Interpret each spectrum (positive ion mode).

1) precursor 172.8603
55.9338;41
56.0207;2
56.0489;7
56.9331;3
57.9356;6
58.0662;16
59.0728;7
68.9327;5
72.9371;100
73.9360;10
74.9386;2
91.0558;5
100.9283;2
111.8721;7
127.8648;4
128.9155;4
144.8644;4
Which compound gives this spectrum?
Likely inorganic or metal-containing ion. (p = 0.80). Eluted at 0.1 min.

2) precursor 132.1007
53.0416;2
55.0409;3
56.0510;2
58.0648;100 "C3H8N+ (loss of C3H6O2)"
59.0544;2
59.0715;6
60.0790;3
63.9949;2
65.0120;5
65.0381;3
73.0281;3
76.0258;2
77.0385;37
79.0528;6 "C6H7+ (loss of 2 H2O + NH3)"
80.0496;3
89.0396;13
90.9020;7
91.0525;5
100.9341;3
105.0456;2
116.0546;2
117.0544;2
Identity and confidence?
Ion formula C6H14NO2+; adduct and structure open. A better scan would help confirm this. (p = 0.98). Eluted at 0.3 min.
Chance of each structure: Alanine betaine, CC(C(=O)[O-])[N+](C)(C)C as [M+H]+, p=0.26 | (2-methoxy-2-oxoethyl)-trimethylazanium, COC(=O)C[N+](C)(C)C as [M]+, p=0.05 | Beta-alanine betaine, C[N+](C)(C)CCC(=O)[O-] as [M+H]+, p=0.04 | (3-hydroxy-2-oxopropyl)-trimethylazanium, C[N+](C)(C)CC(=O)CO as [M]+, p=0.03 | none of these, p=0.62

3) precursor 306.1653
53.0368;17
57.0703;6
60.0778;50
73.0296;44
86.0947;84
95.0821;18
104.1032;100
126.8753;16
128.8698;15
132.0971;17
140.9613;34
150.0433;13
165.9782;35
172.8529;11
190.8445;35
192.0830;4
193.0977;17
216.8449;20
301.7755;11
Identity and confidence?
Low-mass fragments fit 86.0947 C5H12N+, 73.0296 C3H5O2+, 57.0703 C4H9+. Often a marker: 86.0947 (leucine or isoleucine immonium); isomers are possible. Eluted at 0.4 min.

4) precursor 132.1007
51.0230;3
53.9391;2
55.0165;3
55.9374;2
56.0496;4
58.0656;100 "C3H8N+ (loss of C3H6O2)"
59.0719;10
60.0813;2
68.0234;2
77.0394;11
90.0511;2
What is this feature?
Likely formula C6H13NO2 ([M+H]+, ion C6H14NO2+). (p = 0.73). Eluted at 0.8 min.
Chance of each structure: Alanine betaine, CC(C(=O)[O-])[N+](C)(C)C as [M+H]+, p=0.33 | (2-methoxy-2-oxoethyl)-trimethylazanium, COC(=O)C[N+](C)(C)C as [M]+, p=0.07 | Beta-alanine betaine, C[N+](C)(C)CCC(=O)[O-] as [M+H]+, p=0.04 | (3-hydroxy-2-oxopropyl)-trimethylazanium, C[N+](C)(C)CC(=O)CO as [M]+, p=0.04 | none of these, p=0.52

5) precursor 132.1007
51.0223;16 "C4H3+ (loss of C2H11NO2)"
51.9420;6
53.0363;11
55.0145;8
56.0489;7 "C3H6N+ (loss of C3H8O2)"
56.9434;7
57.0529;2
58.0648;100 "C3H8N+ (loss of C3H6O2)"
59.0701;18
60.0792;7 "C3H10N+ (loss of C3H4O2)"
77.0366;15
Which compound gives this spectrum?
Likely formula C6H13NO2 ([M+H]+, ion C6H14NO2+). (p = 0.87). Eluted at 1.7 min.

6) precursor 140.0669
51.0246;100 "C4H3+ (loss of CH8NNaO2)"
52.0319;24
52.9487;10
53.0368;8
58.0637;34 "C3H8N+ (loss of C2H3NaO2)"
62.0149;15
62.9852;31
63.0219;30
68.0502;48 "C4H6N+ (loss of CH5NaO2)"
68.9690;38
69.0355;32
69.9949;4
72.9383;9
78.0338;93
79.0186;41
79.0374;28
Which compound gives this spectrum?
Likely formula C5H11NO2 ([M+Na]+, ion C5H11NNaO2+). Another ion of the same compound would help confirm this. (p = 0.82). Eluted at 1.9 min.

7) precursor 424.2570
70.0645;100 "C4H8N+"
71.0681;6
95.0711;5
107.0844;7 "C8H11+"
136.1139;11
139.0429;6
164.1435;7 "C11H18N+"
176.1418;27 "C12H18N+"
230.0776;7
244.0931;7 "C14H14NO3+ (loss of C11H20N2)"
268.0927;7 "C16H14NO3+ (loss of C9H20N2)"
268.1285;24
269.1350;7
282.1133;11 "C17H16NO3+ (loss of C8H18N2)"
338.1748;28 "C21H24NO3+ (loss of C4H10N2)"
339.1701;7 "C20H23N2O3+ (loss of C5H11N)"
374.1931;12
375.2050;6 "C24H27N2O2+ (loss of CH7NO)"
389.2225;29 "C25H29N2O2+ (loss of H2O + NH3)"
390.2289;10
407.2323;51 "C25H31N2O3+ (loss of NH3)"
408.2308;20 "C24H30N3O3+ (loss of CH4)"
Identity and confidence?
Best ion formula, uncertain: C25H34N3O3+. (p = 0.60). Eluted at 2.2 min.

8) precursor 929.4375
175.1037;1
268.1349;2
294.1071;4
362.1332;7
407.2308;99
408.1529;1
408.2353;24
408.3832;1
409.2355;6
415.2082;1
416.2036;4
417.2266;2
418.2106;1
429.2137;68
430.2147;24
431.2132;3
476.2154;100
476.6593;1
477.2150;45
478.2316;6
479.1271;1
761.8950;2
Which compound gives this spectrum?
Likely formula C25H31N3O5 ([2M+Na]+, ion C50H62N6NaO10+). Another ion of the same compound would help confirm this. (p = 0.79). Eluted at 2.3 min.

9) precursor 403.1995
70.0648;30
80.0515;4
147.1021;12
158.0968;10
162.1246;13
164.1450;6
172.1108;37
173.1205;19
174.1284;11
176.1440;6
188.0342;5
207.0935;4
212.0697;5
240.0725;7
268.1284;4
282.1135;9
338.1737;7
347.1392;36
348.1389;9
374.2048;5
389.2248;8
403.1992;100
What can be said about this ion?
Precursor loses C4H8 to 347.1392. Low-mass fragments fit 70.0648 C4H8N+. Often a marker: 70.0648 (proline immonium); isomers are possible. Eluted at 2.3 min.

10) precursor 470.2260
58.0634;5 "C3H8N+"
70.0625;6
86.0593;100 "C4H8NO+"
87.0614;17
134.0954;7 "C9H12N+"
147.1007;6 "C7H15O3+"
153.1131;7
159.0970;6
162.1267;12 "C11H16N+"
174.1262;15 "C12H16N+"
180.1394;11 "C11H18NO+"
188.0311;9
244.0949;8 "C14H14NO3+"
268.1272;13 "C12H18N3O4+"
269.1344;5 "C14H21O5+"
282.1108;9
306.1437;7 "C15H20N3O4+ (loss of C10H12O2)"
338.1712;13
405.2165;19
406.2230;12
423.2272;50
424.2292;19
Best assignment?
Best ion formula, uncertain: C25H32N3O6+. (p = 0.54). Eluted at 2.3 min.
Chance of each structure for C25H31N3O6 [M+H]+: 17-Hydroxycitrinalin B, CC1(C)CC(=O)c2c(ccc3c2NC(=O)C32CC3([N+](=O)[O-])CN4CCC(O)C4CC3C2(C)C)O1, p=0.10 | none of these, p=0.90

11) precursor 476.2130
70.0657;100 "C4H8N+"
71.0680;7
96.0793;7
176.1409;6
204.0991;6
268.0967;6 "C16H14NO3+"
268.1291;7
269.1349;10
282.1124;7
333.1689;7
338.1686;23
362.1345;11
374.2018;11
389.2237;6 "C25H29N2O2+ (loss of H2NNaO3)"
390.2218;10
391.2175;7
407.2336;86 "C25H31N2O3+ (loss of NNaO2)"
408.2321;29
409.2406;6
429.2109;36
430.2149;13
444.9601;10
What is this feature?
Best ion formula, uncertain: C25H31N3NaO5+. A better scan would help confirm this. (p = 0.70). Eluted at 2.3 min.
Chance of each structure for C25H31N3O5 [M+Na]+: Citrinalin B, CC1(C)CC(=O)c2c(ccc3c2NC(=O)C32CC3([N+](=O)[O-])CN4CCCC4CC3C2(C)C)O1, p=0.30 | Cycloexpansamine B, CC1(C)CC(=O)c2c(O)ccc3c2N1C(=O)C31CC2([N+](=O)[O-])CN3CCCC3CC2C1(C)C, p=0.07 | none of these, p=0.63

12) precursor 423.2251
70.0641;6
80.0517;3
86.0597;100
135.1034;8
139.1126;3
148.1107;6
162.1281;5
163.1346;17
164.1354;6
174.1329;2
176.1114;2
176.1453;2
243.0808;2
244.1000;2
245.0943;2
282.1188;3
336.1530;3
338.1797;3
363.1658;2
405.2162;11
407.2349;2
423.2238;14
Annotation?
Precursor loses H2O to 405.2162. Low-mass fragments fit 86.0597 C4H8NO+, 70.0641 C4H8N+. Eluted at 2.4 min.

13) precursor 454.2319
55.0526;6 "C4H7+"
70.0651;100 "C4H8N+"
95.0758;6
96.0869;8
135.1160;5 "C10H15+"
136.1113;11 "C9H14N+"
164.1448;12 "C11H18N+"
176.1430;12 "C12H18N+"
212.0680;14
268.1324;14 "C17H18NO2+ (loss of C8H14N2O3)"
282.1161;15
283.1133;8
306.1539;9
333.1551;6
338.1736;14
339.1764;6
374.1972;12 "C21H28NO5+ (loss of C4H4N2)"
389.2205;16
390.2319;6
407.2337;47
408.2334;26
409.2384;7
Which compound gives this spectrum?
Likely formula C25H31N3O5 ([M+H]+, ion C25H32N3O5+). (p = 0.81). Eluted at 2.5 min.
Chance of each structure for C25H31N3O5 [M+H]+: Citrinalin B, CC1(C)CC(=O)c2c(ccc3c2NC(=O)C32CC3([N+](=O)[O-])CN4CCCC4CC3C2(C)C)O1, p=0.49 | Cycloexpansamine B, CC1(C)CC(=O)c2c(O)ccc3c2N1C(=O)C31CC2([N+](=O)[O-])CN3CCCC3CC2C1(C)C, p=0.23 | none of these, p=0.28

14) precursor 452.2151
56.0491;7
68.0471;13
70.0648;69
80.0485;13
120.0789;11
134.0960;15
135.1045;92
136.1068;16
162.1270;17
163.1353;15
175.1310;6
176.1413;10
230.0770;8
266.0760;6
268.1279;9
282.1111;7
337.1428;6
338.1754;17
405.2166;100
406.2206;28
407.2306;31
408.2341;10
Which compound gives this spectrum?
Low-mass fragments fit 70.0648 C4H8N+, 56.0491 C3H6N+. Often a marker: 70.0648 (proline immonium); isomers are possible. Eluted at 2.5 min.

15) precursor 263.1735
53.0391;27 "C4H5+"
55.0526;71 "C4H7+"
67.0525;78 "C5H7+ (loss of C10H16N2O2)"
79.0539;100 "C6H7+ (loss of C9H16N2O2)"
81.0698;65 "C6H9+ (loss of C9H14N2O2)"
93.0546;28
93.0683;22 "C7H9+ (loss of C8H14N2O2)"
94.0637;46 "C6H8N+ (loss of C9H15NO2)"
95.0520;37
98.0576;26
109.0381;60 "C5H5N2O+ (loss of C10H18O)"
120.0871;22
121.0652;25 "C8H9O+ (loss of C7H14N2O)"
122.0599;23 "C7H8NO+ (loss of C8H15NO)"
134.0820;36
135.0900;36 "C8H11N2+ (loss of C7H12O2)"
136.0980;27
137.0696;29 "C7H9N2O+ (loss of C8H14O)"
148.1160;25
161.0717;58 "C9H9N2O+ (loss of C6H14O)"
163.0869;67 "C9H11N2O+ (loss of C6H12O)"
175.0866;30 "C10H11N2O+ (loss of C5H12O)"
Identity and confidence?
Best ion formula, uncertain: C15H23N2O2+. A better scan would help confirm this. (p = 0.79). Eluted at 2.6 min.
Chance of each structure for C15H22N2O2 [M+H]+: Hydrogenated MDI, O=C=NC1CCC(CC2CCC(N=C=O)CC2)CC1, p=0.34 | 1-isocyanato-2-[(4-isocyanatocyclohexyl)methyl]cyclohexane, O=C=NC1CCC(CC2CCCCC2N=C=O)CC1, p=0.04 | none of these, p=0.62

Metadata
The study covers: Scopulariopsis sp, Beauveria sp.
Instrument: 6545 Quadrupole Time-of-Flight
This injection: strain: CMB-F318; material: fungal culture extract; extract: ethyl acetate
Title: FISH LIBRARY Lipodepsipeptides
Repository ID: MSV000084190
